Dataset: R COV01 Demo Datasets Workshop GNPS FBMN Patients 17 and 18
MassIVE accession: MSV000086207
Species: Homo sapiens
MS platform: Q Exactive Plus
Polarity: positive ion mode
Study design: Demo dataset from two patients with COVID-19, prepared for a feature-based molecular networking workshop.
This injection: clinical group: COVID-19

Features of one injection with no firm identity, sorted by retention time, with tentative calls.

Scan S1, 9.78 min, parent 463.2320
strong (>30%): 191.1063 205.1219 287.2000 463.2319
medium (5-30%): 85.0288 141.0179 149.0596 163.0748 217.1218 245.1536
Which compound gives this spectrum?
Ion formula C25H35O8+; adduct and structure open. (p = 0.97).
Annotated peaks: 463.2319 C25H35O8+ precursor | 245.1536 C16H21O2+ | 205.1219 C13H17O2+ | 191.1063 C12H15O2+ | 149.0596 C9H9O2+ | 141.0179 C6H5O4+ | 85.0288 C4H5O2+

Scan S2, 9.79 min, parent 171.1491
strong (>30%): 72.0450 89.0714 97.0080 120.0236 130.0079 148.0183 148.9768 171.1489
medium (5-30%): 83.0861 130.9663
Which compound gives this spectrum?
C9H19N2O+; most likely C9H18N2O as [M+H]+. No structure assigned. Some main peaks are unassigned, so the spectrum may be mixed.

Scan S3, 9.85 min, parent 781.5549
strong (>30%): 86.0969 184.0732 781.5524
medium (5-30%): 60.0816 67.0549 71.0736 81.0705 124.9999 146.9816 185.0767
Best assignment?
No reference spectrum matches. Formula: undetermined. Fragments with one fitting formula: 86.0969 C5H12N+, 81.0705 C6H9+, 67.0549 C5H7+.

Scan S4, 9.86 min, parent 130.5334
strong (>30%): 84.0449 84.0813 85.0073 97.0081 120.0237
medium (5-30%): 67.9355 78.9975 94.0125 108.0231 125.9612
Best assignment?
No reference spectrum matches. Formula: undetermined.

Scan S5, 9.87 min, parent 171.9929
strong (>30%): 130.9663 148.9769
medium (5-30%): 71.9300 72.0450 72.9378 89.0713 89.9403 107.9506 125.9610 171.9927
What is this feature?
Reads as inorganic or metal-containing ion. (p = 0.80)

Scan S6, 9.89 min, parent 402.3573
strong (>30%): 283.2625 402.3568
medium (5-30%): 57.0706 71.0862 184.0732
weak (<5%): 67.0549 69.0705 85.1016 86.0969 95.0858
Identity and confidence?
Ion formula C23H48NO4+; adduct and structure open.

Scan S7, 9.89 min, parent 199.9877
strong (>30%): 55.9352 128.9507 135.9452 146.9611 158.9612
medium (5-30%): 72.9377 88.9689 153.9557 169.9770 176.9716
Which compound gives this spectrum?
Reads as inorganic or metal-containing ion. (p = 0.80)

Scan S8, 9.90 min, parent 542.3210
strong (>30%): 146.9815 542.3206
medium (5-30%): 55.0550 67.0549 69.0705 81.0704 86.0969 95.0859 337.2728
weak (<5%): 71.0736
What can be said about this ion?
Likely the lipid LPC 18:2 (C26H50NO7P, [M+Na]+). (p = 0.84).
Annotated peaks: 542.3206 C26H50NNaO7P+ precursor | 337.2728 C19H38NaO3+ | 146.9815 C2H5NaO4P+ | 95.0859 C7H11+ | 86.0969 C5H12N+ | 81.0704 C6H9+ | 69.0705 C5H9+ | 67.0549 C5H7+ | 55.0550 C4H7+

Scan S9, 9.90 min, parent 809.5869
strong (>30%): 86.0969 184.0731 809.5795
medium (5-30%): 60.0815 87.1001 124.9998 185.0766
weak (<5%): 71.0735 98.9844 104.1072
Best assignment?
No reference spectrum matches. Formula: undetermined. Fragments with one fitting formula: 86.0969 C5H12N+, 60.0815 C3H10N+.

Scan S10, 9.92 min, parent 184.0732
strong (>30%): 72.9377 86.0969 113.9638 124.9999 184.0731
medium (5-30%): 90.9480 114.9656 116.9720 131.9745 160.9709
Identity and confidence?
Ion formula C5H15NO4P+; adduct and structure open. May be an in-source fragment. Some main peaks are unassigned, so the spectrum may be mixed.

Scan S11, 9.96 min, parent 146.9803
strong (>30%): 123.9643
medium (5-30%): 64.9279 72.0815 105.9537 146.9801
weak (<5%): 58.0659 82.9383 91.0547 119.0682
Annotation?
Reads as magnesium adduct ion (MgC2H4N2O2Cl+). (p = 0.69)

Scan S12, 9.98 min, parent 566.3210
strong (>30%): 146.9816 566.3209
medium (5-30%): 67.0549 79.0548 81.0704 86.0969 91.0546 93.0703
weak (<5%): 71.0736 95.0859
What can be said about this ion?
C28H50NNaO7P+; most likely C28H50NO7P as [M+Na]+. No structure assigned. Likely class: Glycerophospholipids. (p = 0.96).
Annotated peaks: 566.3209 C28H50NNaO7P+ precursor | 146.9816 C2H5NaO4P+ | 95.0859 C7H11+ | 93.0703 C7H9+ | 91.0546 C7H7+ | 86.0969 C5H12N+ | 81.0704 C6H9+ | 79.0548 C6H7+ | 67.0549 C5H7+

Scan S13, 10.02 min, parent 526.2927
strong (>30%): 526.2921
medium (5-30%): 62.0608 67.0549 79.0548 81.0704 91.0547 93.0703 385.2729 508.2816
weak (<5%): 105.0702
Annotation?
Ion formula C27H45NO7P+; adduct and structure open. Likely class: Glycerophospholipids. (p = 1.00).
Annotated peaks: 526.2921 C27H45NO7P+ precursor | 105.0702 C8H9+ | 93.0703 C7H9+ | 91.0547 C7H7+ | 81.0704 C6H9+ | 79.0548 C6H7+ | 67.0549 C5H7+ | 62.0608 C2H8NO+

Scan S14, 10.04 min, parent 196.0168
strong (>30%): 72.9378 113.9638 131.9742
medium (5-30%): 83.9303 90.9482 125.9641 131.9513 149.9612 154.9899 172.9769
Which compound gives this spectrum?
Reads as inorganic or metal-containing ion. (p = 0.80)

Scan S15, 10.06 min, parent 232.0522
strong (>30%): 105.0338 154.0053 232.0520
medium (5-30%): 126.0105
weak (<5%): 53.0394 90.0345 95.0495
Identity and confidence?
[M+H]+ of C13H10ClNO; a weak lead is 2-Amino-5-chlorobenzophenone, Nc1ccc(Cl)cc1C(=O)c1ccccc1 or something close to it. Likely class: Benzene and substituted derivatives. (p = 0.52).
Annotated peaks: 232.0520 C13H11ClNO+ precursor | 154.0053 C7H5ClNO+ loss of C6H6 | 126.0105 C6H5ClN+ | 105.0338 C7H5O+
Chance of each structure for C13H10ClNO [M+H]+: 2-Amino-5-chlorobenzophenone, Nc1ccc(Cl)cc1C(=O)c1ccccc1: 45% | (2-amino-4-chlorophenyl)-phenylmethanone, Nc1cc(Cl)ccc1C(=O)c1ccccc1: 4% | other: 51%

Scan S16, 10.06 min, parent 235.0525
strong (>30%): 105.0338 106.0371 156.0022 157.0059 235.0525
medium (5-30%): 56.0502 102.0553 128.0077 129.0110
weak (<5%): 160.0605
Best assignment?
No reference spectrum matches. Formula: undetermined. Losses from the precursor: C6H6 to 157.0059.

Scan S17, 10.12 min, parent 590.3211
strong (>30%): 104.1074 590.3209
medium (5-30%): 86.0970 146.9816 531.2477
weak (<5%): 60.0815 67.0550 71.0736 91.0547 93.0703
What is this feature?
Tentatively the lipid LPC 22:6 (C30H50NO7P, [M+Na]+). (p = 0.70).
Annotated peaks: 590.3209 C30H50NNaO7P+ precursor | 146.9816 C2H5NaO4P+ | 104.1074 C5H14NO+ | 91.0547 C7H7+ | 86.0970 C5H12N+ | 67.0550 C5H7+ | 60.0815 C3H10N+

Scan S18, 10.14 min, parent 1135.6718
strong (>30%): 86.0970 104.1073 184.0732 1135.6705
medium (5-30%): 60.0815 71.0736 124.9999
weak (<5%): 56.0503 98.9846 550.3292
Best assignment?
Tentative composition C60H101N2O14P2+. (p = 0.69).
Annotated peaks: 1135.6705 C60H101N2O14P2+ precursor | 184.0732 C5H15NO4P+ | 124.9999 C2H6O4P+ | 104.1073 C5H14NO+ | 86.0970 C5H12N+ | 60.0815 C3H10N+

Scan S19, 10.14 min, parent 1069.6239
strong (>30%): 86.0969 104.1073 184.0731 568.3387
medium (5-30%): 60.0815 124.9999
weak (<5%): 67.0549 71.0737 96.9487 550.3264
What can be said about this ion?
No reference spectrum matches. Formula: undetermined. Fragments with one fitting formula: 104.1073 C5H14NO+, 86.0969 C5H12N+. Commonly read as 104.1073 (choline), though other structures fit.

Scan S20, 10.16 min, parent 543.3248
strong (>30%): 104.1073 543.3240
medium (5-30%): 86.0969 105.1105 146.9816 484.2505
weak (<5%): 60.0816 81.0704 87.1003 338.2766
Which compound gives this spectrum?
Likely the lipid LPC 18:2 (C26H50NO7P, [M+Na]+). The selected precursor is its M+1 isotope peak. (p = 0.76)

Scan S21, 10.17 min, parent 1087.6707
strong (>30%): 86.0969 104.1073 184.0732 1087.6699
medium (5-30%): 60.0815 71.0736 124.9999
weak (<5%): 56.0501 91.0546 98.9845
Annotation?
Likely the lipid LPC 20:4 (C28H50NO7P, [2M+H]+). Another ion of the same compound would help confirm this. (p = 0.70).
Annotated peaks: 1087.6699 C56H101N2O14P2+ precursor | 184.0732 C5H15NO4P+ | 124.9999 C2H6O4P+ | 104.1073 C5H14NO+ | 86.0969 C5H12N+ | 60.0815 C3H10N+

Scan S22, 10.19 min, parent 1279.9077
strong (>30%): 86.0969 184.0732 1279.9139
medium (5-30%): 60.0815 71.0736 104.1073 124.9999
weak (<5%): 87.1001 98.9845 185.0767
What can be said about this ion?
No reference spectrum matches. Formula: undetermined. Fragments with one fitting formula: 104.1073 C5H14NO+, 86.0969 C5H12N+. Commonly read as 104.1073 (choline), though other structures fit.

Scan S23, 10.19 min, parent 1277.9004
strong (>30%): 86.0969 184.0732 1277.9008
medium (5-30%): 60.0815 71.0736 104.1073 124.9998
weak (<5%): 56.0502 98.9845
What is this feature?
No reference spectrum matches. Formula: undetermined. Fragments with one fitting formula: 104.1073 C5H14NO+, 86.0969 C5H12N+. Commonly read as 104.1073 (choline), though other structures fit.

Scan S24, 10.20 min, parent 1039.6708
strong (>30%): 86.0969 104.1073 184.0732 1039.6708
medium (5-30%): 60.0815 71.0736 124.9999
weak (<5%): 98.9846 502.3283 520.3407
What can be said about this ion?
Tentative composition C52H101N2O14P2+. Likely class: Glycerophospholipids. (p = 0.80).
Annotated peaks: 1039.6708 C52H101N2O14P2+ precursor | 184.0732 C5H15NO4P+ | 124.9999 C2H6O4P+ | 104.1073 C5H14NO+ | 86.0969 C5H12N+ | 60.0815 C3H10N+

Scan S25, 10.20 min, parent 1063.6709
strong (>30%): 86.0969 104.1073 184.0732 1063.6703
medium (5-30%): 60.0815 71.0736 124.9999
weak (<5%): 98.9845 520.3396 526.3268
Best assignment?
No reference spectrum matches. Formula: undetermined. Fragments with one fitting formula: 104.1073 C5H14NO+, 86.0969 C5H12N+. Commonly read as 104.1073 (choline), though other structures fit.

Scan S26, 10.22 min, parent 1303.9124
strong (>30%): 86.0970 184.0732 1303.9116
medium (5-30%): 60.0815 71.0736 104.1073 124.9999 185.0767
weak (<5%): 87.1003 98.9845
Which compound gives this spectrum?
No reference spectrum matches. Formula: undetermined. Fragments with one fitting formula: 104.1073 C5H14NO+, 86.0970 C5H12N+. Commonly read as 104.1073 (choline), though other structures fit.

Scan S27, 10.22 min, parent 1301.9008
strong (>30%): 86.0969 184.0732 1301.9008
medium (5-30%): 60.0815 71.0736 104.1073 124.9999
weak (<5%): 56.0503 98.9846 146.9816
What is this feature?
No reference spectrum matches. Formula: undetermined. Fragments with one fitting formula: 104.1073 C5H14NO+, 86.0969 C5H12N+. Commonly read as 104.1073 (choline), though other structures fit.

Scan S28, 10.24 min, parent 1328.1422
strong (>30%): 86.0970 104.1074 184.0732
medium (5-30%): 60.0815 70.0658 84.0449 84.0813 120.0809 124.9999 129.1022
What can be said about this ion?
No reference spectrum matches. Formula: undetermined. Fragments with one fitting formula: 129.1022 C6H13N2O+, 120.0809 C8H10N+, 104.1074 C5H14NO+, 86.0970 C5H12N+, 84.0813 C5H10N+, 84.0449 C4H6NO+, 70.0658 C4H8N+. Commonly read as 120.0809 (phenylalanine immonium), 104.1074 (choline), 84.0813 (lysine or pipecolate immonium), though other structures fit.

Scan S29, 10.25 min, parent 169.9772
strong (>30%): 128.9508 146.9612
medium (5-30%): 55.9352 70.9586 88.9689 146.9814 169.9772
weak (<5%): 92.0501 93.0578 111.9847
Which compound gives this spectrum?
Reads as inorganic or metal-containing ion. (p = 0.80)

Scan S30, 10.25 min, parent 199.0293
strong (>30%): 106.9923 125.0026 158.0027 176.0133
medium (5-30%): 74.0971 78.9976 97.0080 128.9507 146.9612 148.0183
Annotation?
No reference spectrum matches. Formula: undetermined.

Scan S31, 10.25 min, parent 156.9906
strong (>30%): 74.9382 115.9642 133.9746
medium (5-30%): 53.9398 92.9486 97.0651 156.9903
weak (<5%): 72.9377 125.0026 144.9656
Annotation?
Reads as inorganic or metal-containing ion. (p = 0.80)

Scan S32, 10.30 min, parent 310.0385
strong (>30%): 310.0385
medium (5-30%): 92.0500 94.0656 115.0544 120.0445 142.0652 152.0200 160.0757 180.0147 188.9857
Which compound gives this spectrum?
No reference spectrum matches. Formula: undetermined. Fragments with one fitting formula: 160.0757 C10H10NO+, 142.0652 C10H8N+, 115.0544 C9H7+, 94.0656 C6H8N+, 92.0500 C6H6N+.

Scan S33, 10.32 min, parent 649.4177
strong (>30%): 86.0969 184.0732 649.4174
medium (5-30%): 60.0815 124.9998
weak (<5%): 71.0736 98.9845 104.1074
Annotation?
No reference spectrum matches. Tentative formulas, best first: C37H58N2NaO6+ 0.10. Fragments with one fitting formula: 86.0969 C5H12N+.

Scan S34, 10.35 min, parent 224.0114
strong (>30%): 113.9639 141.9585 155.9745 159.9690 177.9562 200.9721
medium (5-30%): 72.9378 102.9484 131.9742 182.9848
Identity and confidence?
Reads as inorganic or metal-containing ion. (p = 0.80)
